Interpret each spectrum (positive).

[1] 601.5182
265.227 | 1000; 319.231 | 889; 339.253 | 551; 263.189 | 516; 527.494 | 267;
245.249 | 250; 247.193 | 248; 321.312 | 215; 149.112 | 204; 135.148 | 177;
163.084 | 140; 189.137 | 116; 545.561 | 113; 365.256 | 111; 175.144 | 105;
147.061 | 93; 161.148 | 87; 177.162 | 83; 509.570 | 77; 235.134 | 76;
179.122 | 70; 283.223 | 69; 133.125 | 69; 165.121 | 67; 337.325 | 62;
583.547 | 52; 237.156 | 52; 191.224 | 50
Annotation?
Ion formula probably C39H69O4+. A better scan would help confirm this. tR 1179 s.

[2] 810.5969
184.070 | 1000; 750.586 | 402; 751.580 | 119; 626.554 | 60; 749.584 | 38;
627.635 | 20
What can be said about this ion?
Ion formula probably C46H85NO8P+. A better scan would help confirm this. tR 1230 s.

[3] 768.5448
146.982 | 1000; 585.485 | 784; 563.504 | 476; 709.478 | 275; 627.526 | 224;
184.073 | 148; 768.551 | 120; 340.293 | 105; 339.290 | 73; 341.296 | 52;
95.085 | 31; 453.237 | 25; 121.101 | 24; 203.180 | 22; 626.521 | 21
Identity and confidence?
Ion formula probably C41H80NNaO8P+. Estimated probability 0.74. tR 1162 s.
Peaks:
- 146.982 = C2H5NaO4P+
- 339.290 = C21H39O3+
- 563.504 = C36H67O4+
- 709.478 = C38H71NaO8P+ (loss of C3H9N)
- 768.551 = precursor

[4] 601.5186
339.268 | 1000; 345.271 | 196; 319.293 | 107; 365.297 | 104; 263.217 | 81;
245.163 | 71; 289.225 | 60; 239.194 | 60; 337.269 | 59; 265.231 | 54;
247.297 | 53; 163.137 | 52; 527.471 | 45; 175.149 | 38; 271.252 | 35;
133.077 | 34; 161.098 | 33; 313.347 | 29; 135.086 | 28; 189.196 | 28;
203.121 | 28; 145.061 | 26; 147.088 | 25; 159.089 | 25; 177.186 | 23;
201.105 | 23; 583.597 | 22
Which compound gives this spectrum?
Ion formula probably C39H69O4+. Much of the strong signal is not assigned to this ion. tR 1190 s.

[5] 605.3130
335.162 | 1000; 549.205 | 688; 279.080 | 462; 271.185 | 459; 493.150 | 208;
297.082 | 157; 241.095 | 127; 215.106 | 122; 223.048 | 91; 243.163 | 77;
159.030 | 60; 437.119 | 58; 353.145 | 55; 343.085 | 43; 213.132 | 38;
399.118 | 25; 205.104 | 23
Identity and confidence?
Ion formula C33H51O6P2+; adduct and structure open. A better scan would help confirm this. tR 1215 s.

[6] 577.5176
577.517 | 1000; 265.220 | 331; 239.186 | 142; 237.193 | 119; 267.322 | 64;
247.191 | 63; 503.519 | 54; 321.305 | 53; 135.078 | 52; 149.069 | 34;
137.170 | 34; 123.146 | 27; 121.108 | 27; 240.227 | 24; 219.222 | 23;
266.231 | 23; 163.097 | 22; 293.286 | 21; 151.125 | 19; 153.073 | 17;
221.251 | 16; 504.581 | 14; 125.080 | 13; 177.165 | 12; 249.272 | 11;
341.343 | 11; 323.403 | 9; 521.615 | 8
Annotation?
Ion formula C37H69O4+; adduct and structure open. A better scan would help confirm this. tR 1248 s.

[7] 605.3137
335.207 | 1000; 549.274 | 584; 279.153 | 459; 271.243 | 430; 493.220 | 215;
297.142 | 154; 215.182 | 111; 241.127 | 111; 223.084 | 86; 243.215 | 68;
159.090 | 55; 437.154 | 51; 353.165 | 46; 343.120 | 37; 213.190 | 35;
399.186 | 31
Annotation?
Ion formula C33H51O6P2+; adduct and structure open. A better scan would help confirm this. tR 1206 s.

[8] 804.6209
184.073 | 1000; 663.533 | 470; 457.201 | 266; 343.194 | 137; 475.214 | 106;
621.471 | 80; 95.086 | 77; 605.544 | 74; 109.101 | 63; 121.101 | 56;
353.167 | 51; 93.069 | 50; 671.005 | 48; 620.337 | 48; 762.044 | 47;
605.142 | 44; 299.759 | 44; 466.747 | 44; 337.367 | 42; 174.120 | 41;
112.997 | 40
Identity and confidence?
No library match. No formula scored well. Low-mass fragments fit 121.101 C9H13+, 109.101 C8H13+, 95.086 C7H11+. tR 1169 s.

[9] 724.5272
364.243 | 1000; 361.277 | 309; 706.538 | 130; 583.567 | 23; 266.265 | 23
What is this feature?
Ion formula probably C41H75NO7P+. A better scan would help confirm this. tR 1204 s.

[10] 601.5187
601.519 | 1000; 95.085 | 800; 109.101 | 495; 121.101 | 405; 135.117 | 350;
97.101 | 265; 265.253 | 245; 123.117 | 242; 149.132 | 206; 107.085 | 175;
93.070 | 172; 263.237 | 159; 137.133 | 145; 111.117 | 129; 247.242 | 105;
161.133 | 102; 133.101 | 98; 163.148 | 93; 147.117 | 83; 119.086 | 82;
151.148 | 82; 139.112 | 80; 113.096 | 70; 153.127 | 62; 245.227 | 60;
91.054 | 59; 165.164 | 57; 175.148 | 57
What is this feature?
Likely formula C39H70O5 ([M+H-H2O]+, ion C39H69O4+). Estimated probability 0.84. tR 1170 s.
Peaks:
- 91.054 = C7H7+
- 93.070 = C7H9+
- 95.085 = C7H11+
- 97.101 = C7H13+
- 107.085 = C8H11+
- 109.101 = C8H13+
- 111.117 = C8H15+
- 113.096 = C7H13O+
- 119.086 = C9H11+
- 121.101 = C9H13+
- 123.117 = C9H15+
- 133.101 = C10H13+
- 135.117 = C10H15+
- 137.133 = C10H17+
- 139.112 = C9H15O+
- 147.117 = C11H15+
- 149.132 = C11H17+
- 151.148 = C11H19+
- 153.127 = C10H17O+
- 161.133 = C12H17+
- 163.148 = C12H19+
- 165.164 = C12H21+
- 175.148 = C13H19+
- 245.227 = C18H29+
- 247.242 = C18H31+
- 263.237 = C18H31O+
- 265.253 = C18H33O+
- 601.519 = precursor

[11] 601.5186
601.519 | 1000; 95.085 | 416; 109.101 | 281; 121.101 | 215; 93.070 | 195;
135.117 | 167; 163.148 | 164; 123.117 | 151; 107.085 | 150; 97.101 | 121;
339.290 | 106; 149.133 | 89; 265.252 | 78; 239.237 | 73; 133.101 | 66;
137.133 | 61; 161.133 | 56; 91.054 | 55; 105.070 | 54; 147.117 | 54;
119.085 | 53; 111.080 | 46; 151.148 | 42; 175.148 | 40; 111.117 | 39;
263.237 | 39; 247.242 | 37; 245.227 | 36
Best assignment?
Likely formula C39H70O5 ([M+H-H2O]+, ion C39H69O4+). Estimated probability 0.83. tR 1190 s.
Peaks:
- 91.054 = C7H7+
- 93.070 = C7H9+
- 95.085 = C7H11+
- 97.101 = C7H13+
- 105.070 = C8H9+
- 107.085 = C8H11+
- 109.101 = C8H13+
- 111.080 = C7H11O+
- 111.117 = C8H15+
- 119.085 = C9H11+
- 121.101 = C9H13+
- 123.117 = C9H15+
- 133.101 = C10H13+
- 135.117 = C10H15+
- 137.133 = C10H17+
- 147.117 = C11H15+
- 149.133 = C11H17+
- 151.148 = C11H19+
- 161.133 = C12H17+
- 163.148 = C12H19+
- 175.148 = C13H19+
- 239.237 = C16H31O+
- 245.227 = C18H29+
- 247.242 = C18H31+
- 263.237 = C18H31O+
- 265.252 = C18H33O+
- 339.290 = C21H39O3+
- 601.519 = precursor

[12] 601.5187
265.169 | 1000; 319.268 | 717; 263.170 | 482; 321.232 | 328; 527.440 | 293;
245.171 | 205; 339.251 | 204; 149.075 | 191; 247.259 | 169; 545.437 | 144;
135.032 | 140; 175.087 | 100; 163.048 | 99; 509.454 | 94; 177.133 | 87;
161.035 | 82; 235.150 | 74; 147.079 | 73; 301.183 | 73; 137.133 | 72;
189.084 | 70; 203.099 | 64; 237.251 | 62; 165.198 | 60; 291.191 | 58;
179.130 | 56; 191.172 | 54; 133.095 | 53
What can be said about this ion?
Ion formula probably C39H69O4+. A better scan would help confirm this. Much of the strong signal is not assigned to this ion. tR 1171 s.

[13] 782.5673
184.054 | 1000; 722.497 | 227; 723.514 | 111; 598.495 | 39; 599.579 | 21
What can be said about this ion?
Ion formula C44H81NO8P+; adduct and structure open. A better scan would help confirm this. tR 1128 s.

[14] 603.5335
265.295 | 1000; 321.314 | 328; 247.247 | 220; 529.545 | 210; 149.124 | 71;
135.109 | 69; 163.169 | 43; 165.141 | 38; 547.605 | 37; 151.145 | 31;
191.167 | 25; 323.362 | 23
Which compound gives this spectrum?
Ion formula C39H71O4+; adduct and structure open. A better scan would help confirm this. tR 1250 s.

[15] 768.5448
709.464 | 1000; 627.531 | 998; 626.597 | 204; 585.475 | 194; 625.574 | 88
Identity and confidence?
Ion formula probably C43H77NO8P+. The selected precursor is its M+2 isotope peak. tR 1162 s.

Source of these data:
Species: Homo sapiens
MS platform: LTQ Orbitrap Velos
Material: cultured cells (lipid extract)
Treatment: Zika virus infection
Method: positive ion mode lipidomics, LC-MS/MS
Strain: Huh7 cell line
Time: 48 h post infection
Dataset: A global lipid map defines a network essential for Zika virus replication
